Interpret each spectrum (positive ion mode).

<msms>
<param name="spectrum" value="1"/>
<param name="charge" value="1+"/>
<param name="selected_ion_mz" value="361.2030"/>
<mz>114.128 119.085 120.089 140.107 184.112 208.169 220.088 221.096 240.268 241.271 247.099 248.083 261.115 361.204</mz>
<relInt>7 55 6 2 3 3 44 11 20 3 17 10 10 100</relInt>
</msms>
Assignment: Low-mass fragments fit 119.085 C9H11+, 114.128 C7H16N+. Elutes at 1052 s.

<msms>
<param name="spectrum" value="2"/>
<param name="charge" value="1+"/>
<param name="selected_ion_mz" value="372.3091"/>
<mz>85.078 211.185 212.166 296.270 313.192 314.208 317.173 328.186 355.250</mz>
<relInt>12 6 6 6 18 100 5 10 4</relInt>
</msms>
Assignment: Best ion formula, uncertain: C21H42NO4+. This scan alone may not settle the call. Some main peaks are unassigned, so the spectrum may be mixed. Elutes at 710 s.

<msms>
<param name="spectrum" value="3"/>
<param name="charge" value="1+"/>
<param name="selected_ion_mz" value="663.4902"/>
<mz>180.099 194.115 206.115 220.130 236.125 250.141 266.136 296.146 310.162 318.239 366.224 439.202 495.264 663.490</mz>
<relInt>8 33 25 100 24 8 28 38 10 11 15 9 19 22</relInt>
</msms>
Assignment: Best ion formula, uncertain: C36H68N2NaO7+. Elutes at 1029 s.
Assigned peaks: 663.490 C36H68N2NaO7+ (precursor) | 366.224 C18H33NNaO5+ | 318.239 C18H33NNaO2+ | 310.162 C14H25NNaO5+ | 296.146 C13H23NNaO5+ | 266.136 C12H21NNaO4+ | 250.141 C12H21NNaO3+ | 236.125 C11H19NNaO3+ | 220.130 C11H19NNaO2+ | 206.115 C10H17NNaO2+ | 194.115 C9H17NNaO2+ | 180.099 C8H15NNaO2+

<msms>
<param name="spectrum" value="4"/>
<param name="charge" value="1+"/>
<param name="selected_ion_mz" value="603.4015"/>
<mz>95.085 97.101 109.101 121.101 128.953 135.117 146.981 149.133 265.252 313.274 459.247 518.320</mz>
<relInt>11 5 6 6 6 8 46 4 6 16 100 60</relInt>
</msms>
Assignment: Low-mass fragments fit 135.117 C10H15+, 121.101 C9H13+, 109.101 C8H13+, 95.085 C7H11+. Elutes at 988 s.

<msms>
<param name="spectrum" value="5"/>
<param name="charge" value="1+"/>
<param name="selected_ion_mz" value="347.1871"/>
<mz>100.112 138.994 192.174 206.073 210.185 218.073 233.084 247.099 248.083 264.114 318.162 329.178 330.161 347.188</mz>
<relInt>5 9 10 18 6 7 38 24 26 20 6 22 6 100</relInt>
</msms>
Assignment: Ion C20H28ClN2O+, likely [M+H]+ of C20H27ClN2O; structure open. Elutes at 759 s.
Assigned peaks: 347.188 C20H28ClN2O+ (precursor) | 330.161 C20H25ClNO+ loss of NH3 | 329.178 C20H26ClN2+ loss of H2O | 318.162 C19H25ClNO+ loss of CH3N | 264.114 C15H19ClNO+ loss of C5H9N | 248.083 C14H15ClNO+ loss of C6H13N | 247.099 C14H16ClN2+ | 233.084 C13H14ClN2+ | 218.073 C13H13ClN+ | 210.185 C13H24NO+ | 206.073 C12H13ClN+ | 192.174 C13H22N+ | 138.994 C7H4ClO+ | 100.112 C6H14N+

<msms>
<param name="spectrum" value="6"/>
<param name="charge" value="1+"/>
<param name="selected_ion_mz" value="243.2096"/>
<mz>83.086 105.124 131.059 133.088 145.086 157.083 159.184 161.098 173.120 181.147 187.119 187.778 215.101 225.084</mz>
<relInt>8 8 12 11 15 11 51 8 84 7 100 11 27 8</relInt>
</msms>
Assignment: Low-mass fragments fit 83.086 C6H11+. Elutes at 840 s.

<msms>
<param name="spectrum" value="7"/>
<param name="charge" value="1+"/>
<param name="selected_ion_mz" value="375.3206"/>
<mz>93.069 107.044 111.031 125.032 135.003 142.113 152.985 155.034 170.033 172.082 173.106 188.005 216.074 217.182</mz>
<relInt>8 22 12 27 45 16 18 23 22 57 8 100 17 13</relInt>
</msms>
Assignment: Low-mass fragments fit 155.034 C7H7O4+, 93.069 C7H9+. Elutes at 1034 s.

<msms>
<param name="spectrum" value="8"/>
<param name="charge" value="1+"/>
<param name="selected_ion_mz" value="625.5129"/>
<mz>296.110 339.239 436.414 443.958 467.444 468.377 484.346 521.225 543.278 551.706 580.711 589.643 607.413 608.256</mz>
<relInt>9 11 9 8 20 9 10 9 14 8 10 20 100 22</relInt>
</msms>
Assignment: Best ion formula, uncertain: C36H69N2O6+. Another ion of the same compound would help confirm this. Some main peaks are unassigned, so the spectrum may be mixed. Elutes at 1028 s.

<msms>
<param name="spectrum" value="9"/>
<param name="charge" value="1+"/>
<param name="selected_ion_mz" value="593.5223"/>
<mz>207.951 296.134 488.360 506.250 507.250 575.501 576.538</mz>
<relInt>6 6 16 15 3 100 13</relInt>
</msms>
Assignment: Best ion formula, uncertain: C36H69N2O4+. This scan alone may not settle the call. Some main peaks are unassigned, so the spectrum may be mixed. Elutes at 758 s.

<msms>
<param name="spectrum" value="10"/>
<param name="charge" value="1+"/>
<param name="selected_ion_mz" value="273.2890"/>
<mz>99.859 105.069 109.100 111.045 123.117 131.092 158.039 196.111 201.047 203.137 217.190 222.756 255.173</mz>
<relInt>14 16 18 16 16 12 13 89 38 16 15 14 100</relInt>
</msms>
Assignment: Unknown. Elutes at 1073 s.

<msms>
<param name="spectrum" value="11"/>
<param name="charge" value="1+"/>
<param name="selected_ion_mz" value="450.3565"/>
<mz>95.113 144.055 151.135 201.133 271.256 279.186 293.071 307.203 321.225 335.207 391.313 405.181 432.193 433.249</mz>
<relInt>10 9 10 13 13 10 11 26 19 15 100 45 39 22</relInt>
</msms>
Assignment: Ion formula C27H48NO4+; adduct and structure open. This scan alone may not settle the call. Elutes at 980 s.

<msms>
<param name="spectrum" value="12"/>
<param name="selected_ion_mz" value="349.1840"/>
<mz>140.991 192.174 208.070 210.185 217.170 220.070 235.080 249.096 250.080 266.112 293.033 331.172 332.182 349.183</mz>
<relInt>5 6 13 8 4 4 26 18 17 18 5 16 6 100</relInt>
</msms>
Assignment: Not annotated. Elutes at 696 s.

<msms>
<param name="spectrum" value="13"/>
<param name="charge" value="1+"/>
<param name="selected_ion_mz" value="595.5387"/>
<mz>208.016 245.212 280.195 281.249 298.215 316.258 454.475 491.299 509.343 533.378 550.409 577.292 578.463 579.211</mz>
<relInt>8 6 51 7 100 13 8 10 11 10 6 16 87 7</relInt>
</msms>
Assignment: Best ion formula, uncertain: C36H71N2O4+. This scan alone may not settle the call. Elutes at 962 s.

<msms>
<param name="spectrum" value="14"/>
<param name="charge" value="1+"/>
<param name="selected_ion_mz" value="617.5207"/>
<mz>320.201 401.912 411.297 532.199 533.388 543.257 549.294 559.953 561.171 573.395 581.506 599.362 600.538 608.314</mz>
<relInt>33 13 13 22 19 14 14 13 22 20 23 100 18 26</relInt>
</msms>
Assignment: Ion formula C36H70N2NaO4+; adduct and structure open. Another ion of the same compound would help confirm this. Some main peaks are unassigned, so the spectrum may be mixed. Elutes at 938 s.

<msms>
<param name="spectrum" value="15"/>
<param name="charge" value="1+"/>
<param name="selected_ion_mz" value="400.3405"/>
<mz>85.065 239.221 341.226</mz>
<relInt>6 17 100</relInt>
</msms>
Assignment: Best ion formula, uncertain: C23H46NO4+. This scan alone may not settle the call. Some main peaks are unassigned, so the spectrum may be mixed. Elutes at 1058 s.

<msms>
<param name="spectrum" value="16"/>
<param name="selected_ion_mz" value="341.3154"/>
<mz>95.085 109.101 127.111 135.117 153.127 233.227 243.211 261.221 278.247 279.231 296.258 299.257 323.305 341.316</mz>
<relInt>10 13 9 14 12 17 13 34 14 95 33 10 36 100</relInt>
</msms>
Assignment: Neutral losses: H2O to 323.305, C2H7N to 296.258. Tentative formulas, best first: C20H41N2O2+ (score 0.88, explains 67%). Top candidate: [M+H]+ of C20H40N2O2. Under C20H41N2O2+: fragments: 323.305 C20H39N2O+, 296.258 C18H34NO2+, 278.247 C18H32NO+, 233.227 C17H29+, 153.127 C10H17O+, 135.117 C10H15+, 127.111 C8H15O+, 109.101 C8H13+, 95.085 C7H11+. Elutes at 878 s.

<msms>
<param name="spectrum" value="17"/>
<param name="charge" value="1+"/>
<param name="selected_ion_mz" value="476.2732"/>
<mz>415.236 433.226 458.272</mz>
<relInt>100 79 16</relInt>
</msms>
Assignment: Best ion formula, uncertain: C21H44NNaO7P+. Some main peaks are unassigned, so the spectrum may be mixed. Elutes at 1107 s.

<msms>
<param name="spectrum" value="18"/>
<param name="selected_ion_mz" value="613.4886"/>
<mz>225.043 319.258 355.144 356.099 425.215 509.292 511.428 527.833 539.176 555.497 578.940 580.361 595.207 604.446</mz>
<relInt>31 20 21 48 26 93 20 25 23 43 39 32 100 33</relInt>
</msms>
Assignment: Best ion formula, uncertain: C36H66N2NaO4+. Another ion of the same compound would help confirm this. Some main peaks are unassigned, so the spectrum may be mixed. Elutes at 771 s.

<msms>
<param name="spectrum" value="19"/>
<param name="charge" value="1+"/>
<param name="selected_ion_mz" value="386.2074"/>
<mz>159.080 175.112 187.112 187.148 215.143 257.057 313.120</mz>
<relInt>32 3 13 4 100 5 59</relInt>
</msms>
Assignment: Tentative formulas, best first: C19H33NO5P+ (score 0.61, explains 80%). Top candidate: [M+H]+ of C19H32NO5P. Under C19H33NO5P+: fragments: 313.120 C15H22O5P+, 257.057 C11H14O5P+, 215.143 C15H19O+, 187.112 C13H15O+, 159.080 C11H11O+. Elutes at 780 s.

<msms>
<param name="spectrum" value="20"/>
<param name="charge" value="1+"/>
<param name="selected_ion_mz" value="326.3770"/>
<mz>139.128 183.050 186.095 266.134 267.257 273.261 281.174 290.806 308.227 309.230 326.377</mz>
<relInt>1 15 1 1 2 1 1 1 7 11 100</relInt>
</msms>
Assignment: Best ion formula, uncertain: C22H48N+. Elutes at 1036 s.

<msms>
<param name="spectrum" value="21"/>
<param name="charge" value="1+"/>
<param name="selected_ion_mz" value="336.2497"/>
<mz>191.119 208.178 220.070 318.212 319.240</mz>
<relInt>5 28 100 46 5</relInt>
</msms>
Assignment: Best ion formula, uncertain: C18H35NNaO3+. Some main peaks are unassigned, so the spectrum may be mixed. Elutes at 731 s.

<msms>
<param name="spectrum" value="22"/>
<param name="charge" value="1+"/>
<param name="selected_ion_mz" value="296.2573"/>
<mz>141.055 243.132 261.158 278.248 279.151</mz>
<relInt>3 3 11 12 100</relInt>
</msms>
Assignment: Ion formula C18H34NO2+; adduct and structure open. Another ion of the same compound would help confirm this. Some main peaks are unassigned, so the spectrum may be mixed. Elutes at 755 s.

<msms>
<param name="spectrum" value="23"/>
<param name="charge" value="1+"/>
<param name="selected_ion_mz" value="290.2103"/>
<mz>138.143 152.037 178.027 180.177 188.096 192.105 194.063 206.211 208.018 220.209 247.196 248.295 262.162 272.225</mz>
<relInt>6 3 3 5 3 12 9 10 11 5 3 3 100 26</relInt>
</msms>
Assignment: Best ion formula, uncertain: C18H28NO2+. Some main peaks are unassigned, so the spectrum may be mixed. Elutes at 845 s.

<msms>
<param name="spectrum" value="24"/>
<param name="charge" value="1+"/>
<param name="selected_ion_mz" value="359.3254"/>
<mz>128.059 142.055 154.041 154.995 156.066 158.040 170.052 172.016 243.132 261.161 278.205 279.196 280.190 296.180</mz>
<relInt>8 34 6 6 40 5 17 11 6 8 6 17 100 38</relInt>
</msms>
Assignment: Best ion formula, uncertain: C20H43N2O3+. Another ion of the same compound would help confirm this. Some main peaks are unassigned, so the spectrum may be mixed. Elutes at 784 s.

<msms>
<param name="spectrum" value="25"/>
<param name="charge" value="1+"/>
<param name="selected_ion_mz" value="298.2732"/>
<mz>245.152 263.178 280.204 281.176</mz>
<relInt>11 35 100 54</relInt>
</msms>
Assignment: Best ion formula, uncertain: C18H36NO2+. Some main peaks are unassigned, so the spectrum may be mixed. Elutes at 967 s.

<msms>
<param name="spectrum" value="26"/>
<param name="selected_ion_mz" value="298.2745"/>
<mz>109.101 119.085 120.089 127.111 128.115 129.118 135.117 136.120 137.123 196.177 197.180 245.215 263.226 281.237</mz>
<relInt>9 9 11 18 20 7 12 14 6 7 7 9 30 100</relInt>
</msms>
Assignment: Low-mass fragments fit 109.101 C8H13+. Elutes at 847 s.

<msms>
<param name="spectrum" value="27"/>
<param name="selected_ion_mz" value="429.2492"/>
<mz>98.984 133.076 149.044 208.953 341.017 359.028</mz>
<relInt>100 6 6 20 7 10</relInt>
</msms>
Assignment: Low-mass fragments fit 149.044 C5H9O5+, 133.076 C8H9N2+. Elutes at 694 s.

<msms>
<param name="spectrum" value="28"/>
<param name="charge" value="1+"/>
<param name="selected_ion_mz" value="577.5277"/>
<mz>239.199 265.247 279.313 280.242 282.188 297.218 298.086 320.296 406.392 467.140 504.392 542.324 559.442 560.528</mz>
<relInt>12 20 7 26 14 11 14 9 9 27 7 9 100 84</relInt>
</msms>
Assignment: Best ion formula, uncertain: C36H69N2O3+. Another ion of the same compound would help confirm this. Elutes at 746 s.

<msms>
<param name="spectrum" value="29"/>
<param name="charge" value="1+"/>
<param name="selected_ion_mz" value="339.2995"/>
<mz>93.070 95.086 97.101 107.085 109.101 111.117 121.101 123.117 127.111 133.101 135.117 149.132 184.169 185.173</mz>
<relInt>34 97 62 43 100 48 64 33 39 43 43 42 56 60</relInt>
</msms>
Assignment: Tentative formulas, best first: C20H39N2O2+ (score 0.68, explains 94%). Under C20H39N2O2+: fragments: 184.169 C11H22NO+, 149.132 C11H17+, 135.117 C10H15+, 133.101 C10H13+, 127.111 C8H15O+, 123.117 C9H15+, 121.101 C9H13+, 111.117 C8H15+, 109.101 C8H13+, 107.085 C8H11+, 97.101 C7H13+, 95.086 C7H11+, 93.070 C7H9+. Elutes at 1080 s.

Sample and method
Organism or sample type: Mus musculus
Instrument: LTQ Orbitrap Velos
Extract: MPLEx chloroform/methanol, lipid phase
Treatment: wild-type West Nile virus
Method: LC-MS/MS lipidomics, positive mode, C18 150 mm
Time: 6 days
Strain: C57BL/6J
Material: brain cortex
Data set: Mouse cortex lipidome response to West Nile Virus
